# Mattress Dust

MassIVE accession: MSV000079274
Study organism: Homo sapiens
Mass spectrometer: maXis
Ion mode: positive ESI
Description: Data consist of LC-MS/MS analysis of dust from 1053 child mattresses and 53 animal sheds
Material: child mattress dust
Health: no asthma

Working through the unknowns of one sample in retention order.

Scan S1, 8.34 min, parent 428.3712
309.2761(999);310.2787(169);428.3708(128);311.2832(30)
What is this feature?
C25H50NO4+; most likely C25H50NO4 as [M]+. No structure assigned.
Structure candidates for C25H50NO4 [M]+, most likely first: CCCCCCCCC=CCCCCCCCC(=O)OCC[N+](C)(CCO)CCO 38%; other 62%
Peak assignments: 428.3708 precursor; 309.2761 C20H37O2+

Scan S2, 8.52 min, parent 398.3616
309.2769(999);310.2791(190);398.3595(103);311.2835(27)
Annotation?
[M]+ of C24H48NO3; a weak lead is CCCCCCCCC=CCCCCCCCC(=O)OCC[N+](C)(C)CCO or something close to it. Class: Fatty Acyls.
Structure candidates for C24H48NO3 [M]+, most likely first: CCCCCCCCC=CCCCCCCCC(=O)OCC[N+](C)(C)CCO 58%; other 42%
Peak assignments: 398.3595 precursor; 309.2769 C20H37O2+ (loss of C4H11NO)

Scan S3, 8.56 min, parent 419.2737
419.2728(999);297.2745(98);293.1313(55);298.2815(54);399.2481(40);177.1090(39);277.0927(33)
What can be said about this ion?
Ion formula probably C23H40NaO5+. This ion alone may not settle the call.

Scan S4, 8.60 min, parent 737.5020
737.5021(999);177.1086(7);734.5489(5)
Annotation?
Ion formula probably C36H74NaO13+. A better scan would help confirm this.

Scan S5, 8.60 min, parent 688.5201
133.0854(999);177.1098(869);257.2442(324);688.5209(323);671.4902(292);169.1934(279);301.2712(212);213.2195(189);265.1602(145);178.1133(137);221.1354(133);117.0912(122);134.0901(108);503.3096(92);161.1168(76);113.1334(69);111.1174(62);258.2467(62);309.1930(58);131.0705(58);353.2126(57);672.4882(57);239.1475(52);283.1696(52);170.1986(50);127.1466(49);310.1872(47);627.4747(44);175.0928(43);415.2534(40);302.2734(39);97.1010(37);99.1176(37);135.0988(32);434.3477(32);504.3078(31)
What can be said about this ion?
[M+NH4]+ of C34H70O12; a weak lead is CCCCCCCCCCCCOCCOCCOCCOCCOCCOCCOCCOCCOCCOCCOCCO or something close to it. Class: Organooxygen compounds.
Structure candidates for C34H70O12 [M+NH4]+, most likely first: CCCCCCCCCCCCOCCOCCOCCOCCOCCOCCOCCOCCOCCOCCOCCO 61%; other 39%
Peak assignments: 688.5209 precursor; 672.4882 C33H70NO12+ (loss of CH4); 671.4902 C34H71O12+ (loss of NH3); 627.4747 C32H67O11+ (loss of C2H7NO); 503.3096 C22H47O12+; 415.2534 C18H39O10+; 310.1872 C13H28NO7+; 301.2712 C18H37O3+; 283.1696 C19H23O2+; 265.1602 C19H21O+; 239.1475 C10H23O6+; 213.2195 C14H29O+; 169.1934 C12H25+; 161.1168 C8H17O3+; 131.0705 C6H11O3+; 127.1466 C9H19+; 117.0912 C6H13O2+; 113.1334 C8H17+; 111.1174 C8H15+

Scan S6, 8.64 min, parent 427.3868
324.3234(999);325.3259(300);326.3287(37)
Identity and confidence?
[M+H]+ of C25H50N2O3; a weak lead is carboxymethyl-dimethyl-[3-(octadecanoylamino)propyl]azanium, CCCCCCCCCCCCCCCCCC(=O)NCCC[N+](C)(C)CC(=O)[O-] or something close to it.
Structure candidates for C25H50N2O3 [M+H]+, most likely first: carboxymethyl-dimethyl-[3-(octadecanoylamino)propyl]azanium, CCCCCCCCCCCCCCCCCC(=O)NCCC[N+](C)(C)CC(=O)[O-] 69%; CC(C)CCCCCCCCCCCCCCC(=O)NCCC[N+](C)(C)CC(=O)[O-] 6%; other 25%
Peak assignments: 324.3234 C21H42NO+

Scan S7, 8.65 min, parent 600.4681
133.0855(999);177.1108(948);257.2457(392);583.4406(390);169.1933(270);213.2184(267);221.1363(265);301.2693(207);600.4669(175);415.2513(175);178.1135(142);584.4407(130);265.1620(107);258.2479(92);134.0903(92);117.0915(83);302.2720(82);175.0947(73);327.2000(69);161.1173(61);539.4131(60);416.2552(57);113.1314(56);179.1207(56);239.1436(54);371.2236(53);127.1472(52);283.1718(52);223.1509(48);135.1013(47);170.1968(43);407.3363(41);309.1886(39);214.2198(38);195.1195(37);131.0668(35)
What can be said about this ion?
[M+NH4]+ of C30H62O10; a weak lead is Polidocanol, CCCCCCCCCCCCOCCOCCOCCOCCOCCOCCOCCOCCOCCO or something close to it. Class: Organooxygen compounds.
Structure candidates for C30H62O10 [M+NH4]+, most likely first: Polidocanol, CCCCCCCCCCCCOCCOCCOCCOCCOCCOCCOCCOCCOCCO 58%; other 42%
Peak assignments: 600.4669 precursor; 584.4407 C29H62NO10+ (loss of CH4); 583.4406 C30H63O10+ (loss of NH3); 539.4131 C28H59O9+ (loss of C2H7NO); 415.2513 C18H39O10+; 407.3363 C22H47O6+; 371.2236 C16H35O9+; 327.2000 C14H31O8+; 265.1620 C12H25O6+; 257.2457 C16H33O2+; 239.1436 C17H19O+; 221.1363 C10H21O5+; 175.0947 C8H15O4+; 169.1933 C12H25+; 161.1173 C8H17O3+; 135.1013 C6H15O3+; 127.1472 C9H19+; 117.0915 C6H13O2+; 113.1314 C8H17+

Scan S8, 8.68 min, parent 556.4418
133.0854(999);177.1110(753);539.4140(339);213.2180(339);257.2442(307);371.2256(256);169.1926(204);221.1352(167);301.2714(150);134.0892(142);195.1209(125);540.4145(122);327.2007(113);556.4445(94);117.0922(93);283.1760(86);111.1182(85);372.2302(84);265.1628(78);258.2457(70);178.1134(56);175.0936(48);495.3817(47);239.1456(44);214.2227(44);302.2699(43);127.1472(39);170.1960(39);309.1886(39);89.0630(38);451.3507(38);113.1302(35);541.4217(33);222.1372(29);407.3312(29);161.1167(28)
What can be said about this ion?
[M+NH4]+ of C28H58O9; a weak lead is Octaethylene glycol monododecyl ether, CCCCCCCCCCCCOCCOCCOCCOCCOCCOCCOCCOCCO or something close to it. Class: Organooxygen compounds.
Structure candidates for C28H58O9 [M+NH4]+, most likely first: Octaethylene glycol monododecyl ether, CCCCCCCCCCCCOCCOCCOCCOCCOCCOCCOCCOCCO 60%; other 40%
Peak assignments: 556.4445 precursor; 539.4140 C28H59O9+ (loss of NH3); 371.2256 C16H35O9+; 327.2007 C14H31O8+; 302.2699 C17H36NO3+; 301.2714 C18H37O3+; 283.1760 C12H27O7+; 265.1628 C12H25O6+; 239.1456 C17H19O+; 195.1209 C8H19O5+; 117.0922 C6H13O2+; 111.1182 C8H15+

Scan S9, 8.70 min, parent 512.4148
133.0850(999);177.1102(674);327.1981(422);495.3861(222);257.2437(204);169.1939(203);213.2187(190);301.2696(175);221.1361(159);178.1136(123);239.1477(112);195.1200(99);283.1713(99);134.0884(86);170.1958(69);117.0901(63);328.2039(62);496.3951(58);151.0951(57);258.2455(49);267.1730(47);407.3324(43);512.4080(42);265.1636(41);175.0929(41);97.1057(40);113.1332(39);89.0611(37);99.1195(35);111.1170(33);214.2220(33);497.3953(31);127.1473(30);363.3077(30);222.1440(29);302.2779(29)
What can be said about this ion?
[M+NH4]+ of C26H54O8; a weak lead is Dodecylheptaglycol, CCCCCCCCCCCCOCCOCCOCCOCCOCCOCCOCCO or something close to it. Class: Organooxygen compounds.
Structure candidates for C26H54O8 [M+NH4]+, most likely first: Dodecylheptaglycol, CCCCCCCCCCCCOCCOCCOCCOCCOCCOCCOCCO 64%; other 36%
Peak assignments: 495.3861 C26H55O8+ (loss of NH3); 407.3324 C22H47O6+; 327.1981 C14H31O8+; 265.1636 C12H25O6+; 239.1477 C10H23O6+; 221.1361 C10H21O5+; 213.2187 C14H29O+; 169.1939 C12H25+; 151.0951 C6H15O4+; 117.0901 C6H13O2+

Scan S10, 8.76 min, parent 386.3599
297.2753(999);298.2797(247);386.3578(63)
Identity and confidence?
Ion formula probably C23H48NO3+. A better scan would help confirm this.
Peak assignments: 297.2753 C19H37O2+ (loss of C4H11NO)

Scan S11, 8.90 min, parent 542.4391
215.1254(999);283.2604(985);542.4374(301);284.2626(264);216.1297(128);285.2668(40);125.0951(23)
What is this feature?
Ion formula probably C31H60NO6+.
Structure candidates for C31H60NO6 [M]+, most likely first: CCCCCCCCCCCCCCCC(=O)OCC[N+](C)(C)CCOC(=O)CCCCCCCC(=O)O (in silico) 15%; other 85%
Peak assignments: 542.4374 precursor; 283.2604 C18H35O2+; 215.1254 C11H19O4+

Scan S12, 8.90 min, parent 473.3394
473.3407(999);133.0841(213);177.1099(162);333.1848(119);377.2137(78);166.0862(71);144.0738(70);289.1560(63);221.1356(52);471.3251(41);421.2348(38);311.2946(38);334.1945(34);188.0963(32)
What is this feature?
Ion formula probably C24H50NaO7+. This ion alone may not settle the call.

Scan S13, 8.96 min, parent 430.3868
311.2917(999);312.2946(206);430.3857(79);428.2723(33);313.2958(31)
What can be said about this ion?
[M]+ of C25H52NO4; a weak lead is bis(2-hydroxyethyl)-methyl-(2-octadecanoyloxyethyl)azanium, CCCCCCCCCCCCCCCCCC(=O)OCC[N+](C)(CCO)CCO or something close to it.
Structure candidates, most likely first: bis(2-hydroxyethyl)-methyl-(2-octadecanoyloxyethyl)azanium, CCCCCCCCCCCCCCCCCC(=O)OCC[N+](C)(CCO)CCO as [M]+ 62%; 2-(2-prop-2-enoxyethoxy)ethyl octadecanoate, C=CCOCCOCCOC(=O)CCCCCCCCCCCCCCCCC as [M+NH4]+ 4%; 2-[2-[2-(methylamino)ethoxy]ethoxy]ethyl octadecanoate, CCCCCCCCCCCCCCCCCC(=O)OCCOCCOCCNC as [M+H]+ 3%; other 31%
Peak assignments: 430.3857 precursor; 311.2917 C20H39O2+

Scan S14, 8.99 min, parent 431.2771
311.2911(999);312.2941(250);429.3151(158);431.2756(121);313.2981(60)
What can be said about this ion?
Ion formula probably C26H39O5+. A better scan would help confirm this. Some main peaks are unassigned, so the spectrum may be mixed.

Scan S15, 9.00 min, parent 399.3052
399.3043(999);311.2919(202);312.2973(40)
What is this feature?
[M+Na]+ of C21H44O5; a weak lead is 2-[2-[2-(2-tridecan-7-yloxyethoxy)ethoxy]ethoxy]ethanol, CCCCCCC(CCCCCC)OCCOCCOCCOCCO or something close to it. Class: Organooxygen compounds. This ion alone may not settle the call.
Peak assignments: 399.3043 precursor; 311.2919 C20H39O2+ (loss of CH5NaO3)

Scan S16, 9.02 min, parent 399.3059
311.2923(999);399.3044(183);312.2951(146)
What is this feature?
[M+Na]+ of C21H44O5; a weak lead is 2-[2-[2-(2-tridecan-7-yloxyethoxy)ethoxy]ethoxy]ethanol, CCCCCCC(CCCCCC)OCCOCCOCCOCCO or something close to it. Class: Organooxygen compounds. This ion alone may not settle the call.
Peak assignments: 399.3044 precursor; 311.2923 C20H39O2+ (loss of CH5NaO3)
